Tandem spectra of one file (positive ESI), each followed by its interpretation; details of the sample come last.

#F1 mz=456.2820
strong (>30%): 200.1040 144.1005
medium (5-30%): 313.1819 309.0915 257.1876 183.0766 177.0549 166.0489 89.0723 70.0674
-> Tentative composition C21H38N5O6+. This spectrum alone may not be enough to confirm it. Estimated probability 0.61. Elutes at 12.9 min.
Peak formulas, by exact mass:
m/z 89.0723 C3H9N2O+
m/z 177.0549 C10H9O3+
m/z 183.0766 C8H11N2O3+
m/z 200.1040 C8H14N3O3+
m/z 257.1876 C13H25N2O3+ loss of C8H13N3O3

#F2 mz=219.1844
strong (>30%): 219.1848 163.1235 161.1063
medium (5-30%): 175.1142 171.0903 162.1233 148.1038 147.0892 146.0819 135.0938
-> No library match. No confident formula. Losses from the precursor: C4H8 to 163.1235. Elutes at 12.9 min.

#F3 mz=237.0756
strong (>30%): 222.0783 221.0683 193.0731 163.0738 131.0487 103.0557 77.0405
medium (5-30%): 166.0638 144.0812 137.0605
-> Tentative composition C12H13O5+. Elutes at 12.9 min.

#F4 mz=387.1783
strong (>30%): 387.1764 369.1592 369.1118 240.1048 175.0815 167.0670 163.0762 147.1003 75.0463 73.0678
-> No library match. No confident formula. Elutes at 12.9 min.

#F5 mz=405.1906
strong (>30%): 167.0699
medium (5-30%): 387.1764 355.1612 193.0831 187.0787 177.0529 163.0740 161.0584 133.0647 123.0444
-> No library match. No confident formula. Elutes at 12.9 min.

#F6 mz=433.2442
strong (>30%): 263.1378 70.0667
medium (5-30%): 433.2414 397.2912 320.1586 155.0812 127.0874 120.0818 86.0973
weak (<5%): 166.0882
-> Ion formula C22H33N4O5+; adduct and structure open. A better scan would help confirm this. Elutes at 12.9 min.

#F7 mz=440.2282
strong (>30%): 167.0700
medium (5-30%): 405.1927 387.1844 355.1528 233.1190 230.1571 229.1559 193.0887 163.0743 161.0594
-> [M+NH4]+ of C22H30O8; best candidate, uncertain: 5,5'-Dimethoxysecoisolariciresinol, COc1cc(CC(CO)C(CO)Cc2cc(OC)c(O)c(OC)c2)cc(OC)c1O. Class: Dibenzylbutane lignans. Estimated probability 0.52. Elutes at 12.9 min.
Candidates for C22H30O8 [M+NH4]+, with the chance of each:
5,5'-Dimethoxysecoisolariciresinol, COc1cc(CC(CO)C(CO)Cc2cc(OC)c(O)c(OC)c2)cc(OC)c1O (0.52)
other (0.48)
Peak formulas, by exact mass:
m/z 161.0594 C10H9O2+
m/z 167.0700 C9H11O3+
m/z 193.0887 C14H11N+•
m/z 233.1190 C14H17O3+
m/z 355.1528 C21H23O5+ loss of CH11NO3
m/z 405.1927 C22H29O7+ loss of H2O + NH3

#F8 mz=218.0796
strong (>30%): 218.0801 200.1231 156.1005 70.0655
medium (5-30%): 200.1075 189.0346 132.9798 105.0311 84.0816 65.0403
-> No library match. No confident formula. Low-mass fragments fit 84.0816 C5H10N+, 70.0655 C4H8N+. Elutes at 12.9 min.

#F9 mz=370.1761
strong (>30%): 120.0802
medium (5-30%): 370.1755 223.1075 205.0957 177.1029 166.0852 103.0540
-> Likely Phe-Gly-Phe, NC(Cc1ccccc1)C(=O)NCC(=O)NC(Cc1ccccc1)C(=O)O or a close isomer (C20H23N3O4, [M+H]+). Estimated probability 0.77. Elutes at 12.9 min.
Candidates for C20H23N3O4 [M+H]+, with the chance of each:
Phe-Gly-Phe, NC(Cc1ccccc1)C(=O)NCC(=O)NC(Cc1ccccc1)C(=O)O (0.77)
other (0.23)
Peak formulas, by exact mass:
m/z 103.0540 C8H7+
m/z 120.0802 C8H10N+
m/z 177.1029 C10H13N2O+ loss of C10H11NO3
m/z 223.1075 C11H15N2O3+ loss of C9H9NO
m/z 370.1755 C20H24N3O4+ (precursor)

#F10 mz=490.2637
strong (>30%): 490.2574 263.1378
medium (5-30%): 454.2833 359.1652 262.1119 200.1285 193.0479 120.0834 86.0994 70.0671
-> Tentative composition C24H36N5O6+. This spectrum alone may not be enough to confirm it. Estimated probability 0.63. Elutes at 12.9 min.
Candidates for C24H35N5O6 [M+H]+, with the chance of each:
CC(C)C(NC(=O)C1CCCN1C(=O)C(Cc1ccccc1)NC(=O)C(N)CCC(N)=O)C(=O)O (in silico) (0.12)
other (0.88)
Peak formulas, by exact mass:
m/z 200.1285 C10H18NO3+
m/z 262.1119 C17H14N2O+•

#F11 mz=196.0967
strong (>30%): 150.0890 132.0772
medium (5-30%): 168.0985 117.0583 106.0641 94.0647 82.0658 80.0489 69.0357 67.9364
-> Ion formula C10H14NO3+; adduct and structure open. A better scan would help confirm this. Elutes at 13.0 min.

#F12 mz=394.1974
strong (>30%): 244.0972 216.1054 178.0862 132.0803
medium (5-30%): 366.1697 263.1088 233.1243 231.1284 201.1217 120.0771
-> Ion C19H28N3O6+, likely [M+H]+ of C19H27N3O6; structure open. A better scan would help confirm this. Estimated probability 0.89. Elutes at 13.0 min.
Candidates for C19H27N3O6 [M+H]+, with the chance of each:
Asp-Ile-Phe, CCC(C)C(NC(=O)C(N)CC(=O)O)C(=O)NC(Cc1ccccc1)C(=O)O (0.42)
Asp-Leu-Phe, CC(C)CC(NC(=O)C(N)CC(=O)O)C(=O)NC(Cc1ccccc1)C(=O)O (0.06)
other (0.52)
Peak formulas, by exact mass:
m/z 120.0771 C3H10N3O2+
m/z 132.0803 C9H10N+
m/z 178.0862 C10H12NO2+
m/z 244.0972 C14H14NO3+ loss of C5H14N2O3
m/z 263.1088 C18H15O2+ loss of CH13N3O4

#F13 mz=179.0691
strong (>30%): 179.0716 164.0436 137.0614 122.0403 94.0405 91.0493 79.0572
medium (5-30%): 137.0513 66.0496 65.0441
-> Tentative composition C10H11O3+. This spectrum alone may not be enough to confirm it. Some main peaks are unassigned, so the spectrum may be mixed. Elutes at 13.0 min.

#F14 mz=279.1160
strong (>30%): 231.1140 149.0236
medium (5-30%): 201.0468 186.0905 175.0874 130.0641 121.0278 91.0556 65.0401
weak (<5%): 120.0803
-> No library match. No confident formula. Losses from the precursor: CH4S to 231.1140. Low-mass fragments fit 91.0556 C7H7+. Elutes at 13.0 min.

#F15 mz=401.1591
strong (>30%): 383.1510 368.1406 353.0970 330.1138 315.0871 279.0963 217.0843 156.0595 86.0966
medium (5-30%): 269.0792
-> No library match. No confident formula. Losses from the precursor: H2O to 383.1510. Low-mass fragments fit 86.0966 C5H12N+. Elutes at 13.0 min.

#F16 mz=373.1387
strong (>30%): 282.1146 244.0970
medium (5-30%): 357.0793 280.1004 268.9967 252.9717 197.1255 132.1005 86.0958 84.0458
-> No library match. No confident formula. Losses from the precursor: C5H7NO3 to 244.0970. Low-mass fragments fit 86.0958 C5H12N+, 84.0458 C4H6NO+. Elutes at 13.0 min.

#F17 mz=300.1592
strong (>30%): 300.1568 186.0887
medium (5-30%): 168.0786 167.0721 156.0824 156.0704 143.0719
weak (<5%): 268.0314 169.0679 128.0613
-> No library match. No confident formula. Low-mass fragments fit 156.0824 C11H10N+. Elutes at 13.0 min.

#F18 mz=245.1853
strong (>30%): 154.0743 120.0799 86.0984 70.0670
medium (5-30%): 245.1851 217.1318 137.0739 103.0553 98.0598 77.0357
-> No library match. No confident formula. Elutes at 13.0 min.

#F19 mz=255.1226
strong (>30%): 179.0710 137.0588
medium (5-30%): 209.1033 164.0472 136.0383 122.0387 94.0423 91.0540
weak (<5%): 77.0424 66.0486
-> Tentative composition C13H19O5+. This spectrum alone may not be enough to confirm it. Elutes at 13.0 min.

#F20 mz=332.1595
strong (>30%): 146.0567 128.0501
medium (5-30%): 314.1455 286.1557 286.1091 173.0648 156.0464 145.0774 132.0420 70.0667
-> Ion C17H22N3O4+, likely [M+H]+ of C17H21N3O4; structure open. A better scan would help confirm this. Estimated probability 0.76. Elutes at 13.0 min.
Peak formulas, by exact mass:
m/z 128.0501 C9H6N+
m/z 145.0774 C9H9N2+ loss of C8H13NO4
m/z 146.0567 C4H8N3O3+ loss of C13H14O
m/z 286.1091 C16H16NO4+ loss of CH6N2
m/z 286.1557 C16H20N3O2+ loss of CH2O2

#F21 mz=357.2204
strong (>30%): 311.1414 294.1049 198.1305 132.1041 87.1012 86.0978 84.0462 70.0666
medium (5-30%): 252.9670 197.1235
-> Ion formula C17H30N3O5+; adduct and structure open. The selected precursor is its M+1 isotope peak. Elutes at 13.0 min.

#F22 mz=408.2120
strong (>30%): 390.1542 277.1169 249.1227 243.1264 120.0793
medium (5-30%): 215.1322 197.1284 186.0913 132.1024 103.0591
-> Ion C20H30N3O6+, likely [M+H]+ of C20H29N3O6; structure open. Estimated probability 0.93. Elutes at 13.0 min.
Candidates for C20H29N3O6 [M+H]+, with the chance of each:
Phe-Glu-Leu, CC(C)CC(NC(=O)C(CCC(=O)O)NC(=O)C(N)Cc1ccccc1)C(=O)O (0.30)
Phe-Glu-Ile, CCC(C)C(NC(=O)C(CCC(=O)O)NC(=O)C(N)Cc1ccccc1)C(=O)O (0.14)
other (0.56)
Peak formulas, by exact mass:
m/z 132.1024 C6H14NO2+
m/z 186.0913 C12H12NO+
m/z 197.1284 C10H17N2O2+
m/z 215.1322 C14H17NO+•
m/z 243.1264 C15H17NO2+•
m/z 249.1227 C13H17N2O3+ loss of C7H13NO3

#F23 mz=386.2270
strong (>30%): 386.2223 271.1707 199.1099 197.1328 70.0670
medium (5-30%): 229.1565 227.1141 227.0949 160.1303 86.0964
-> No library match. No confident formula. Low-mass fragments fit 86.0964 C5H12N+. Elutes at 13.0 min.

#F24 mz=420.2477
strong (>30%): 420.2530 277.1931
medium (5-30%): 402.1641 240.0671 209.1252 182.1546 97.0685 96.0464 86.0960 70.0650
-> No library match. No confident formula. Low-mass fragments fit 86.0960 C5H12N+, 70.0650 C4H8N+. Elutes at 13.0 min.

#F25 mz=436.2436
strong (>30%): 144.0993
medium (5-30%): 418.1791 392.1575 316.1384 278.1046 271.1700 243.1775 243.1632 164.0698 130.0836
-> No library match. No confident formula. Elutes at 13.1 min.

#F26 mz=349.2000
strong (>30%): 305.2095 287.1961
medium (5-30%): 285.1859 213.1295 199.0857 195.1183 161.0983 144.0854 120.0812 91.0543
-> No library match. No confident formula. Losses from the precursor: CH2O2 + H2O to 285.1859. Low-mass fragments fit 120.0812 C8H10N+, 91.0543 C7H7+. Elutes at 13.1 min.

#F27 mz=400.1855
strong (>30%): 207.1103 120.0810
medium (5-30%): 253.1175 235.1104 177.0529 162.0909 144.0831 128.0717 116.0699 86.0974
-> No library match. No confident formula. Low-mass fragments fit 128.0717 C6H10NO2+, 120.0810 C8H10N+, 116.0699 C5H10NO2+, 86.0974 C5H12N+. Elutes at 13.1 min.

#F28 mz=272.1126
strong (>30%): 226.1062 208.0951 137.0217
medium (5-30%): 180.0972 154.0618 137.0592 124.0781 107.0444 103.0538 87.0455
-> Tentative composition C12H18NO6+. This spectrum alone may not be enough to confirm it. Elutes at 13.1 min.

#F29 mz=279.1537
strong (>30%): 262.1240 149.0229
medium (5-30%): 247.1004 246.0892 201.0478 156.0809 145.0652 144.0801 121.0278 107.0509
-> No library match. No confident formula. Elutes at 13.1 min.

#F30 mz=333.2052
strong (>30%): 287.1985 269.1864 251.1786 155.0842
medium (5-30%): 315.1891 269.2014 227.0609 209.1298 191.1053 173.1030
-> Ion C20H29O4+, likely [M+H]+ of C20H28O4; structure open. Elutes at 13.1 min.

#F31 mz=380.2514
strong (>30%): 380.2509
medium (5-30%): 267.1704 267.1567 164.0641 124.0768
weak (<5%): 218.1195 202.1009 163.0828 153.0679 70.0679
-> Tentatively Leu-Leu-Ile, CCC(C)C(NC(=O)C(CC(C)C)NC(=O)C(N)CC(C)C)C(=O)O or a related isomer (C18H35N3O4, [M+Na]+). This ion alone may not settle the call. Estimated probability 0.51. Elutes at 13.1 min.
Peak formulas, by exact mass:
m/z 124.0768 C7H10NO+
m/z 267.1567 C13H24NaO4+ loss of C5H11N3
m/z 380.2509 C18H35N3NaO4+ (precursor)

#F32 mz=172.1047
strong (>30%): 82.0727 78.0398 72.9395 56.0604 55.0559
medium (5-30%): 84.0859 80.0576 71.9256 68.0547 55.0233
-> Ion formula C9H15O3+; adduct and structure open. The selected precursor is its M+1 isotope peak. Elutes at 13.1 min.

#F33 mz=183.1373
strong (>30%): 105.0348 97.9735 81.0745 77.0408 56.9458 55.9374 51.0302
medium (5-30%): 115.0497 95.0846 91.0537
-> Ion C11H19O2+, likely [M+H]+ of C11H18O2; structure open. Some main peaks are unassigned, so the spectrum may be mixed. Elutes at 13.1 min.

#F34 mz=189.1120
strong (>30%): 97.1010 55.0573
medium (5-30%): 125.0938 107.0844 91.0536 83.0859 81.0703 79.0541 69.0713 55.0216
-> Ion formula C9H17O4+; adduct and structure open. This ion alone may not settle the call. Some main peaks are unassigned, so the spectrum may be mixed. Elutes at 13.1 min.

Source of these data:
Source given for the study: vinegar
Instrument: Agilent 5977B,  TripleTOF5600
This injection: material: commercial vinegar
Data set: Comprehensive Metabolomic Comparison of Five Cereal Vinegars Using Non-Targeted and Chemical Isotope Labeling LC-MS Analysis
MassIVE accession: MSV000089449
